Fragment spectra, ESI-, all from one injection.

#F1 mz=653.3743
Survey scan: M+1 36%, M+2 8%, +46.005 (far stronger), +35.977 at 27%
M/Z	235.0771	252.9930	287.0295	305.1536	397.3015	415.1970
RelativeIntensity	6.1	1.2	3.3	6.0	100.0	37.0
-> Tentative composition C31H57O14-. This scan alone may not settle the call. Elutes at 79.0 min. Collision energy 35.

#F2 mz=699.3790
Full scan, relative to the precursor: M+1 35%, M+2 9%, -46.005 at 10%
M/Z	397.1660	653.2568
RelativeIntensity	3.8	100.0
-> Tentative composition C32H59O16-. Another ion of the same compound would help confirm this. Much of the strong signal is not assigned to this ion. Elutes at 78.9 min. Collision energy 35.

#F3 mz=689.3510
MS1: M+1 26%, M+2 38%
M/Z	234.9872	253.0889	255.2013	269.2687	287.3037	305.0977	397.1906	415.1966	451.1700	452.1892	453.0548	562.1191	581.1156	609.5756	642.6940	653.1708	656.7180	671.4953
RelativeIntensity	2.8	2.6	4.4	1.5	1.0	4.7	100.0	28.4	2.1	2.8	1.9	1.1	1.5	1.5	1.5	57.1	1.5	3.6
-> Tentative composition C31H58ClO14-. Another ion of the same compound would help confirm this. Elutes at 79.0 min. Collision energy 35.

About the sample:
Listed for the study as a whole: Petroselinum crispum, blank sample
Instrument: LTQ-FT (Thermo Fisher Scientific)
Sample: tissue: shoot; cultivar: Paramount; organism: Petroselinum crispum; treatment: cultivation shelf grown
Data set: LC-MS analysis of parsley
Repository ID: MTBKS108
